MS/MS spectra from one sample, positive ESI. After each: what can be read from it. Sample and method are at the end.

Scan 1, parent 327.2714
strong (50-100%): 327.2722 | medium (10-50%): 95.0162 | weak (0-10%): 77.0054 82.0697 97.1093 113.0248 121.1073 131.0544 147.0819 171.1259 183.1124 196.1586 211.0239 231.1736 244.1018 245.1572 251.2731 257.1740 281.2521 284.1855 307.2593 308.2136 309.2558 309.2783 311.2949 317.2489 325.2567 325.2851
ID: By mass alone: 113.0248 C5H5O3+. Observed at 6.1 min.

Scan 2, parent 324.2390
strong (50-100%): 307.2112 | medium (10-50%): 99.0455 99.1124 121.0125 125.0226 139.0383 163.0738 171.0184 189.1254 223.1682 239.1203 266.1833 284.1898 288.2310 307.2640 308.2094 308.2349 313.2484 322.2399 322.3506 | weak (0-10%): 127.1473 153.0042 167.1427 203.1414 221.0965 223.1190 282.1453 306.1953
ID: Neutral losses: NH3 to 307.2112. Candidate ion formulas, none certain: C15H34NO6+ (50% of fragment height). The first would be C15H30O6 as [M+NH4]+. If C15H34NO6+: peaks explained: 308.2094 C14H30NO6+, 307.2112 C15H31O6+, 223.1682 C14H23O2+, 223.1190 C9H19O6+, 167.1427 C11H19O+, 163.0738 C10H11O2+, 139.0383 C7H7O3+, 127.1473 C9H19+, 125.0226 C6H5O3+, 121.0125 C3H5O5+, 99.0455 C5H7O2+. Observed at 6.1 min.

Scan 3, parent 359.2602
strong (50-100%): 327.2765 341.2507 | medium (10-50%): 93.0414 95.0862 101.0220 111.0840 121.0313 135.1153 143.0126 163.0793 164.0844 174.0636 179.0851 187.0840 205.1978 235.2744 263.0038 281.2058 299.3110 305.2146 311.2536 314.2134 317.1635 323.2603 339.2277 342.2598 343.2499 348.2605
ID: Tentative composition C23H35O3+. This scan alone may not settle the call. Some main peaks are unassigned, so the spectrum may be mixed. Observed at 6.1 min.

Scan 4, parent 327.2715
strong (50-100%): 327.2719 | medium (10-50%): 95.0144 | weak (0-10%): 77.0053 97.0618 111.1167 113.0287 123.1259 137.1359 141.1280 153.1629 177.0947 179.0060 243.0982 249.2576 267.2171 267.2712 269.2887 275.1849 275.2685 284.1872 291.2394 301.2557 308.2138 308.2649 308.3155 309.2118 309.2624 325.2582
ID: Neutral losses: H2O to 309.2624. By mass alone: 153.1629 C11H21+, 111.1167 C8H15+. Observed at 6.2 min.

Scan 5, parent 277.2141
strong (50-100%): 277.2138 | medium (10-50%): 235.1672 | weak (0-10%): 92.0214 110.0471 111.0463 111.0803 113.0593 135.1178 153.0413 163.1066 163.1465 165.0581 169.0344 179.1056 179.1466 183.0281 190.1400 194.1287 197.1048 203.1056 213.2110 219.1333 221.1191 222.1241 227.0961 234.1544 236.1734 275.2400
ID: Tentative composition C18H29O2+. This scan alone may not settle the call. Observed at 6.2 min.

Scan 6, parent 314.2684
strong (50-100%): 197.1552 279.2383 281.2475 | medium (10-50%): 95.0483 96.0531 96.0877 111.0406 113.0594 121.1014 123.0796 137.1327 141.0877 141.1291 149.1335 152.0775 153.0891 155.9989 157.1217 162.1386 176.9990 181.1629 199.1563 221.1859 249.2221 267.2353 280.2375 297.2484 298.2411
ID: Ion formula C18H36NO3+; adduct and structure open. This scan alone may not settle the call. Observed at 6.2 min.

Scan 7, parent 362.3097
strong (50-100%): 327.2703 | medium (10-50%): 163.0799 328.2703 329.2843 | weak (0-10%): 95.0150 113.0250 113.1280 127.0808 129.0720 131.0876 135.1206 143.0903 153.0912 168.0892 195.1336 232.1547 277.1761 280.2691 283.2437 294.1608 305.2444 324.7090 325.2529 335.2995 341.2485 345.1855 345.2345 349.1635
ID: Neutral losses: H2O + NH3 to 327.2703. Candidate ion formulas, none certain: C23H40NO2+ (40% of fragment height). Observed at 6.2 min.

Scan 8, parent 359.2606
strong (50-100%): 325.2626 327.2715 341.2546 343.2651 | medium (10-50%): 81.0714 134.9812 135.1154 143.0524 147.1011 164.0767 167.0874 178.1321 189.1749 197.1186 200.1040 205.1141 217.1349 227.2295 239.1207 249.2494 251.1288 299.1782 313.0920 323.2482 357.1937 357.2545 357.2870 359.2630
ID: Tentative composition C23H35O3+. This scan alone may not settle the call. Some main peaks are unassigned, so the spectrum may be mixed. Observed at 6.2 min.

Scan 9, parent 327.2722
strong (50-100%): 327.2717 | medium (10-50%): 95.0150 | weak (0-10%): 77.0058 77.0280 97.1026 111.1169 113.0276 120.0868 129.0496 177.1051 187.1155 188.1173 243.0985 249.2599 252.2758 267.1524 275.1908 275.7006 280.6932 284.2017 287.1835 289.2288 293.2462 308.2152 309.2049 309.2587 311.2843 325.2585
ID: By mass alone: 111.1169 C8H15+, 97.1026 C7H13+. Observed at 6.2 min.

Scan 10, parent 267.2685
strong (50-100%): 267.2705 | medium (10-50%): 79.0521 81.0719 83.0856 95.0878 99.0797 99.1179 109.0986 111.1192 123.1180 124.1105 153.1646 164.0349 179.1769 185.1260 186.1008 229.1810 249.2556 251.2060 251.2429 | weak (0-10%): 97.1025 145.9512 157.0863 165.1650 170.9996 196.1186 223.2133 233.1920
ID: Ion formula C18H35O+; adduct and structure open. Observed at 6.2 min.

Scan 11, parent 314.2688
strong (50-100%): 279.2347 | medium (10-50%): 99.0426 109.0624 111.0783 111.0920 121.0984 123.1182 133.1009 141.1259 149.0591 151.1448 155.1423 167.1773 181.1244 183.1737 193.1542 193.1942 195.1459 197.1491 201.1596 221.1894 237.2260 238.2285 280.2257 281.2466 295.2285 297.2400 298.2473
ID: Tentative composition C18H36NO3+. Observed at 6.2 min.
Peak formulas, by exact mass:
  99.0426 = C5H7O2+
  123.1182 = C9H15+
  133.1009 = C10H13+
  141.1259 = C9H17O+
  155.1423 = C10H19O+
  183.1737 = C12H23O+
  193.1942 = C14H25+
  221.1894 = C15H25O+ (C3H11NO2 lost)
  279.2347 = C18H31O2+ (H2O + NH3 lost)
  280.2257 = C17H30NO2+ (CH6O lost)
  297.2400 = C18H33O3+ (NH3 lost)

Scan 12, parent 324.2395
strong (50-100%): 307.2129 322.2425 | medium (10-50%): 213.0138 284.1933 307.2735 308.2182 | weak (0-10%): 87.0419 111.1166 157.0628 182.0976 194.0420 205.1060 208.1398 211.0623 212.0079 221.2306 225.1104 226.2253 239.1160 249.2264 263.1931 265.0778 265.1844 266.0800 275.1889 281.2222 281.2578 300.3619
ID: Neutral losses: NH3 to 307.2129. By mass alone: 111.1166 C8H15+. Observed at 6.2 min.

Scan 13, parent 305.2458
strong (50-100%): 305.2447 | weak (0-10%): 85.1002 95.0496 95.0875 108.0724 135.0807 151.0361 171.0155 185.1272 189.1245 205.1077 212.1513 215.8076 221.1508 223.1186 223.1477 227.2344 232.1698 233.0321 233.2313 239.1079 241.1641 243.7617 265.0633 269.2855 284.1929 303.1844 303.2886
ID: Tentative composition C18H34NaO2+. Another ion of the same compound would help confirm this. Observed at 6.2 min.

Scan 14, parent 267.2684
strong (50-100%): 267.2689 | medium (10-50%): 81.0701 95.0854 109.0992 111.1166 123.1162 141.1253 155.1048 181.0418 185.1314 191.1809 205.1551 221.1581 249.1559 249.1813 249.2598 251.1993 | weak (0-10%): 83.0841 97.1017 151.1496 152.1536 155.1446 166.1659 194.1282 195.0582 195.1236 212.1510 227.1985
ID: Ion formula C18H35O+; adduct and structure open. Observed at 6.2 min.

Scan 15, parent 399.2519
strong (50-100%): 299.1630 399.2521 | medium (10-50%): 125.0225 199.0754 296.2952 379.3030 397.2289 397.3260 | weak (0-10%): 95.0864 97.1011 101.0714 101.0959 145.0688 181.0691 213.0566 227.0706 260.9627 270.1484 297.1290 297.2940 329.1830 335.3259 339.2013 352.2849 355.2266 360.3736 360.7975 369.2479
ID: [M+H]+ of C18H39O7P; a weak lead is Tri(butoxyethyl)phosphate, CCCCOCCOP(=O)(OCCOCCCC)OCCOCCCC or something close to it. Observed at 6.2 min.
Peak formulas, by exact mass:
  95.0864 = C7H11+
  97.1011 = C7H13+
  101.0959 = C6H13O+
  125.0225 = C6H5O3+
  227.0706 = C7H16O6P+
  299.1630 = C12H28O6P+
  355.2266 = C16H36O6P+ (C2H4O lost)
  399.2521 = C18H40O7P+ precursor
Possible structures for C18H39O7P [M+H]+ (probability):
  Tri(butoxyethyl)phosphate, CCCCOC(C)OP(=O)(OC(C)OCCCC)OC(C)OCCCC: 0.49
  not listed: 0.51

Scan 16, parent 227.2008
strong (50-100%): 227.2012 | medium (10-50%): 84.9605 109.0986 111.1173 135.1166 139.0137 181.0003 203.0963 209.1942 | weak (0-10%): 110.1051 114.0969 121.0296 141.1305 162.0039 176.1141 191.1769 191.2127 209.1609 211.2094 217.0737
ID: Tentative composition C14H27O2+. This scan alone may not settle the call. Observed at 6.2 min.

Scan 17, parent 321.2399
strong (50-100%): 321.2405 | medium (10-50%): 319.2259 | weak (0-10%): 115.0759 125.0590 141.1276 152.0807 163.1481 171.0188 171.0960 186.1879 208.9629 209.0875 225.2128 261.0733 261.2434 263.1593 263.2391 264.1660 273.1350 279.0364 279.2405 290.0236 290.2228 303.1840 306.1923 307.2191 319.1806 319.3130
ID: Tentative composition C18H34NaO3+. Another ion of the same compound would help confirm this. Observed at 6.2 min.

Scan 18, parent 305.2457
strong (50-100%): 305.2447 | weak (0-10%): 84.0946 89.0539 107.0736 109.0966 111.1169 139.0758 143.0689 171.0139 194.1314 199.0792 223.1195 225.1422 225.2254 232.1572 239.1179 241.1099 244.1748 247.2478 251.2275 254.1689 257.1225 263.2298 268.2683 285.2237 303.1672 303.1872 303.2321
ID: Ion formula C18H34NaO2+; adduct and structure open. Another ion of the same compound would help confirm this. Observed at 6.2 min.

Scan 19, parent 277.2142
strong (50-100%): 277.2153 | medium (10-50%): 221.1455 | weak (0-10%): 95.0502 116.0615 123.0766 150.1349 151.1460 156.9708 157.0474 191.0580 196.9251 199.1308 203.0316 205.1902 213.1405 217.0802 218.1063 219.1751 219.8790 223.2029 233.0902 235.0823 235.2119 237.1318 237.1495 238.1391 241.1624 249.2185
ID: Tentative composition C18H29O2+. This scan alone may not settle the call. Observed at 6.2 min.

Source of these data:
MS platform: maXis
Sample: run type: blank; method: C18 reverse phase, ESI positive, maXis
Study: Shiseido skin samples
Tags: skin, beauty products
Accession: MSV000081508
